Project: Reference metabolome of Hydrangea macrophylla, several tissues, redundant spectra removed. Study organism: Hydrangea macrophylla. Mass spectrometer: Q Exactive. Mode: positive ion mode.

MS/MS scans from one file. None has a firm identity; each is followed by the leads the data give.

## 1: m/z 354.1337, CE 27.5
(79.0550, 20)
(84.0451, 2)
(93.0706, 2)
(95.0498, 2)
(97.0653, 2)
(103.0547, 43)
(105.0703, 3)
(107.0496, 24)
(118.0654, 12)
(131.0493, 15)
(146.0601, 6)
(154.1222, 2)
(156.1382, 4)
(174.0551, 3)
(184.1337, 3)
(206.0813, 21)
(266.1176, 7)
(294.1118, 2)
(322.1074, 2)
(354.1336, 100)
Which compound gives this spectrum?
Fragment formulas: 107.0496 C7H7O+, 103.0547 C8H7+. Ion formula probably C20H20NO5+.

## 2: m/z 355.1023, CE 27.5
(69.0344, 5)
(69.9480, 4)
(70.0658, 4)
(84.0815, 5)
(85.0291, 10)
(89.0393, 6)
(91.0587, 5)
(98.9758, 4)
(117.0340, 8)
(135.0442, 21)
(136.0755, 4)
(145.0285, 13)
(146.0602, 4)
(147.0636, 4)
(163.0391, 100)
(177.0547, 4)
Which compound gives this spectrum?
Fragments: 163.0391 C9H7O3+, 145.0285 C9H5O2+, 135.0442 C8H7O2+, 85.0291 C4H5O2+. [M+H]+ of C16H18O9, probably Chlorogenic Acid, O=C(C=Cc1ccc(O)c(O)c1)OC1CC(O)(C(=O)O)CC(O)C1O. Likely class: Cinnamic acids and derivatives.
Candidates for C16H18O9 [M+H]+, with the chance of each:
Chlorogenic Acid, O=C(C=Cc1ccc(O)c(O)c1)OC1CC(O)(C(=O)O)CC(O)C1O (0.79)
Cryptochlorogenic acid, O=C(C=Cc1ccc(O)c(O)c1)OC1C(O)CC(O)(C(=O)O)CC1O (0.04)
not listed (0.17)

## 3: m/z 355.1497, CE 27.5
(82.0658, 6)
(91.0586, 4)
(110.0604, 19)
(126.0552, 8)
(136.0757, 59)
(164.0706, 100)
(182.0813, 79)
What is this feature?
Tentative formulas, best first: C16H23N2O7+ 0.62. Top candidate: [M+H]+ of C16H22N2O7. Assuming C16H23N2O7+: peaks explained: 182.0813 C9H12NO3+, 164.0706 C9H10NO2+, 136.0757 C8H10NO+, 126.0552 C6H8NO2+, 110.0604 C6H8NO+, 82.0658 C5H8N+. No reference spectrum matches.

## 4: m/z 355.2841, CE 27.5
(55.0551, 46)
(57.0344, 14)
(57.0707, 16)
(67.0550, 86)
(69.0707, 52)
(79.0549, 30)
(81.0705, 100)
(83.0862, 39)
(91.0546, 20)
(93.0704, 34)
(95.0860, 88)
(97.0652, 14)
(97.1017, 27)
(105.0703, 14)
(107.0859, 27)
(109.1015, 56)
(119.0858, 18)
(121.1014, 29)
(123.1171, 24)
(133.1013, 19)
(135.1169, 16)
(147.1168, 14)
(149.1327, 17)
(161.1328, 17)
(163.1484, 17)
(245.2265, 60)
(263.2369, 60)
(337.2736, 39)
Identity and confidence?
Mass differences fit H2O to 337.2736. Main product ions: 263.2369 C18H31O+, 245.2265 C18H29+, 109.1015 C8H13+, 95.0860 C7H11+, 81.0705 C6H9+, 67.0550 C5H7+. Likely formula C21H38O4 ([M+H]+, ion C21H39O4+).

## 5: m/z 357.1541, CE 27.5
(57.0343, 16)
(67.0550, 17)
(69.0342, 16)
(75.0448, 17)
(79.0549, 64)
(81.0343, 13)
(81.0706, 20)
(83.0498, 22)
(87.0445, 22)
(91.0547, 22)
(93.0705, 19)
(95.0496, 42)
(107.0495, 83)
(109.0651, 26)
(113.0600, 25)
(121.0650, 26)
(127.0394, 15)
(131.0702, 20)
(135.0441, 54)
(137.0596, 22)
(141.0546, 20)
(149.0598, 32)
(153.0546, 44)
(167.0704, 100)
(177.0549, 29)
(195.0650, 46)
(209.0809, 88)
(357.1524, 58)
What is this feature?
Small ions: 153.0546 C8H9O3+, 107.0495 C7H7O+, 79.0549 C6H7+. No confident formula. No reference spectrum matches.

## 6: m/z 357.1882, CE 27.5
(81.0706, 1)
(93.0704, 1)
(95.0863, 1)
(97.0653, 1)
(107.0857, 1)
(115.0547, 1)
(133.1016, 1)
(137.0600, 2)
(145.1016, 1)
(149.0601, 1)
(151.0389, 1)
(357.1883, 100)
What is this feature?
Tentative formulas, best first: C16H30NaO7+ 0.50; C22H29O2S+ 0.20. Top candidate: [M+Na]+ of C16H30O7. Assuming C16H30NaO7+: peaks explained: 137.0600 C8H9O2+, 81.0706 C6H9+. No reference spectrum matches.

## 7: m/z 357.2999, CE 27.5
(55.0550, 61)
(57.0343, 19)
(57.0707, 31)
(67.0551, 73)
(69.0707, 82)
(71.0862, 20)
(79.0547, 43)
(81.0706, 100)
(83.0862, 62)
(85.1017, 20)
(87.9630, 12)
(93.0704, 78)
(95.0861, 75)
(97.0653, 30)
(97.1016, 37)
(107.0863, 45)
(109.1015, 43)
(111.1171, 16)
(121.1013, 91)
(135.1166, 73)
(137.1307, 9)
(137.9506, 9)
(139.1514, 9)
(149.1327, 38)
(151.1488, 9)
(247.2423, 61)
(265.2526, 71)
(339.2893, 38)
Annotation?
Mass differences fit H2O to 339.2893. A weak lead: MG 18:1, C21H40O4, [M+H]+.

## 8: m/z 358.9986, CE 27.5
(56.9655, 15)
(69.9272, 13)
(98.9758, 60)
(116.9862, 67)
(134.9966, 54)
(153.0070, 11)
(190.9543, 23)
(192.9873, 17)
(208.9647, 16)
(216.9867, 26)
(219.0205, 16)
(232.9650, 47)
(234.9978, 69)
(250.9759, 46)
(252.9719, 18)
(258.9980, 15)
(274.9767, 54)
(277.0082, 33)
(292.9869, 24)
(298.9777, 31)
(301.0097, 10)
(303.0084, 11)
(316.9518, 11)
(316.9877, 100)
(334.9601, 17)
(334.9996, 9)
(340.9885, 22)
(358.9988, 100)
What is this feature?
Reads as inorganic or metal-containing ion.

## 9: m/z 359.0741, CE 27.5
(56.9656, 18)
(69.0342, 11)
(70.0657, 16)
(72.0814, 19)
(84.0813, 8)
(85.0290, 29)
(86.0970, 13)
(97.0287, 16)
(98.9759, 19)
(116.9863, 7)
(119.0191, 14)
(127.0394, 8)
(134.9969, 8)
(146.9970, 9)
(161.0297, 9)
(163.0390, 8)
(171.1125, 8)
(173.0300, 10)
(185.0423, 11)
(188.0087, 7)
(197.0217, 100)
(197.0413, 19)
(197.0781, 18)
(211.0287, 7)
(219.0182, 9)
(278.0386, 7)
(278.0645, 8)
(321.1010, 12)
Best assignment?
Mass differences fit C6H10O5 to 197.0217. Small ions: 97.0287 C5H5O2+, 85.0290 C4H5O2+, 72.0814 C4H10N+. No confident formula. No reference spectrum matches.

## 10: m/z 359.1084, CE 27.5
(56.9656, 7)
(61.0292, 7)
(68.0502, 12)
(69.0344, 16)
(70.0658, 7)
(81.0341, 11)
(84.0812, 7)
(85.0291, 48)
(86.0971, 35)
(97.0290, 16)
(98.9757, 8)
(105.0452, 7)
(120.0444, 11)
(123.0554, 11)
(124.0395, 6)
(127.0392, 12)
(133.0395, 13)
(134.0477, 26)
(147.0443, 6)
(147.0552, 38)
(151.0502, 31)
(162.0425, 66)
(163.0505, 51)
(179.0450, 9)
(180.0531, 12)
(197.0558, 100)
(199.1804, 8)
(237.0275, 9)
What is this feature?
Mass differences fit C6H10O5 to 197.0558. Peaks explained: 197.0558 C8H9N2O4+, 163.0505 C8H7N2O2+. Likely formula C14H18N2O9 ([M+H]+, ion C14H19N2O9+).

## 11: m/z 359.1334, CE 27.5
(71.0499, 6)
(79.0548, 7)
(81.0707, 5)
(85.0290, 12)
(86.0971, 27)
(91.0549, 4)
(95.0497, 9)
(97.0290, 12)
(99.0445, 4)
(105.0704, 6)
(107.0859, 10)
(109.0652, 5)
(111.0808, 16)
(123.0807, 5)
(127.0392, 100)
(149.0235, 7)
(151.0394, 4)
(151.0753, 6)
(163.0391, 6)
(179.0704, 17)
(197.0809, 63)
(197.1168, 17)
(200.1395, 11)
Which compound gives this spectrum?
Mass differences fit C6H10O5 to 197.0809, C6H12O6 to 179.0704. Small ions: 127.0392 C6H7O3+, 111.0808 C7H11O+, 86.0971 C5H12N+. Often a marker: 86.0971 (leucine or isoleucine immonium); isomers are possible. No confident formula. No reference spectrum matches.

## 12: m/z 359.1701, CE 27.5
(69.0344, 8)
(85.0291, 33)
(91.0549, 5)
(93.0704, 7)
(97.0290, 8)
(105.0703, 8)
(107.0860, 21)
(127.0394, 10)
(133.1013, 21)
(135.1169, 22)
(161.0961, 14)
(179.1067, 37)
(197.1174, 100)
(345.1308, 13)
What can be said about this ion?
Mass differences fit C6H10O5 to 197.1174, C6H12O6 to 179.1067. Fragments: 197.1174 C11H17O3+, 179.1067 C11H15O2+, 135.1169 C10H15+, 85.0291 C4H5O2+. Tentatively CC1(C)CC(OC2OC(CO)C(O)C(O)C2O)CC2(C)OC(=O)C=C12 or a related isomer (C17H26O8, [M+H]+). Likely class: Organooxygen compounds.
Candidates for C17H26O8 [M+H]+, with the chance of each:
CC1(C)CC(OC2OC(CO)C(O)C(O)C2O)CC2(C)OC(=O)C=C12 (0.60)
not listed (0.40)

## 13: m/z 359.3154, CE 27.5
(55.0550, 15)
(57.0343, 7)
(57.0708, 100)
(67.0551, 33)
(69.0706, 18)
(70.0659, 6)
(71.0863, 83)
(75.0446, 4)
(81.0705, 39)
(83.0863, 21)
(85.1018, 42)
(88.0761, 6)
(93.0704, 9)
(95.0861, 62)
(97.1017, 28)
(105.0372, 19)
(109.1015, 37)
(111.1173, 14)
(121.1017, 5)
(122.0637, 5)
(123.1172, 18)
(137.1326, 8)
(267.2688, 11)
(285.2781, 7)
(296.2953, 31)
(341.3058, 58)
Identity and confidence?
Mass differences fit H2O to 341.3058. Peaks explained: 341.3058 C21H41O3+, 95.0861 C7H11+, 85.1018 C6H13+, 81.0705 C6H9+, 71.0863 C5H11+, 57.0708 C4H9+. Likely the lipid MG 18:0 (C21H42O4, [M+H]+).

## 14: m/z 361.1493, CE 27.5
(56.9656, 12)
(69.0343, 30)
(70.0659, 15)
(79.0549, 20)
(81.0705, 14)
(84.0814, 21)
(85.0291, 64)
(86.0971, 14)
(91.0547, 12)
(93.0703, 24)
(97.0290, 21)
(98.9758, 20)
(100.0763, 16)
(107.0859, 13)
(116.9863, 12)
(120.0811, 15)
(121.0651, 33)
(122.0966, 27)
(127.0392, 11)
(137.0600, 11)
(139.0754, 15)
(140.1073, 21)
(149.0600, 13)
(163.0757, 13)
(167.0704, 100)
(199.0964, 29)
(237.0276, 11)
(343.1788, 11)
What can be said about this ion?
Mass differences fit C6H10O5 to 199.0964. Small ions: 122.0966 C8H12N+, 121.0651 C8H9O+, 93.0703 C7H9+. No confident formula. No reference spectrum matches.

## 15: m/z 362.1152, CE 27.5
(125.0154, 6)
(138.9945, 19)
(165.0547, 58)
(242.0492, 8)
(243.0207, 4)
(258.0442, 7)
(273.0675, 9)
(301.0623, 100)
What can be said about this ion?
Main product ions: 273.0675 C16H14ClO2+, 165.0547 C9H9O3+, 138.9945 C7H4ClO+. Ion formula probably C19H21ClNO4+.

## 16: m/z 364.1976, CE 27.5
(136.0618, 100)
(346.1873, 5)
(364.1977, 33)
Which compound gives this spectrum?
Ion formula probably C17H26N5O4+.

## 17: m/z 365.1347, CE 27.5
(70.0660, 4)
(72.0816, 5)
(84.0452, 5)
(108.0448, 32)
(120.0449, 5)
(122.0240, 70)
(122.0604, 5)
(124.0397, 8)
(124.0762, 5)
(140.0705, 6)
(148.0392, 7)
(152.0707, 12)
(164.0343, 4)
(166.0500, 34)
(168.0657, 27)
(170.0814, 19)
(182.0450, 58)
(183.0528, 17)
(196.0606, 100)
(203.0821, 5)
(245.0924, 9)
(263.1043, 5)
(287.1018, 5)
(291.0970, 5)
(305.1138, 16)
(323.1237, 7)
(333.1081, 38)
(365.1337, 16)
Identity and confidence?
Mass differences fit C2H4O2 to 305.1138. Tentative formulas, best first: C17H21N2O7+ 0.56. Top candidate: [M+H]+ of C17H20N2O7. Assuming C17H21N2O7+: main product ions: 196.0606 C9H10NO4+, 182.0450 C8H8NO4+, 122.0240 C6H4NO2+. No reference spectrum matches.

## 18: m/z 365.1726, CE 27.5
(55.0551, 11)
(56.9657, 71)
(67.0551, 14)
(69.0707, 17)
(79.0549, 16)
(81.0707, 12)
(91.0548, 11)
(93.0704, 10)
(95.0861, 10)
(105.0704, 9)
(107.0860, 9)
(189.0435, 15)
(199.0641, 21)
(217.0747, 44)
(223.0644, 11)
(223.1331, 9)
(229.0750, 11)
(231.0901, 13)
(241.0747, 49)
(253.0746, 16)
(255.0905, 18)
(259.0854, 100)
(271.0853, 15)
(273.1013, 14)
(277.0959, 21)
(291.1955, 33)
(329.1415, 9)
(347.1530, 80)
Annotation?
Reads as calcium adduct ion (CaC14H31NO7+).

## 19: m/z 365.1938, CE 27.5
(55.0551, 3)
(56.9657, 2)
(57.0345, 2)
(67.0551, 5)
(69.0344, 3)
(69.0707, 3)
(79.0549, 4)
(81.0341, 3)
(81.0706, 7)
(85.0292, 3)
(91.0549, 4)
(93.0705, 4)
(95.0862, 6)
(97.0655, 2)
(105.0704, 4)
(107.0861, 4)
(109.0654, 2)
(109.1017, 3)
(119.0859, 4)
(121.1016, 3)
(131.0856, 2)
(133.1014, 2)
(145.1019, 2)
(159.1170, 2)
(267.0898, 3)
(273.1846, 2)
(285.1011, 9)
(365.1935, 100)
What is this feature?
Fragment formulas: 105.0704 C8H9+, 95.0862 C7H11+, 81.0706 C6H9+, 67.0551 C5H7+. Likely formula C18H30O6 ([M+Na]+, ion C18H30NaO6+).
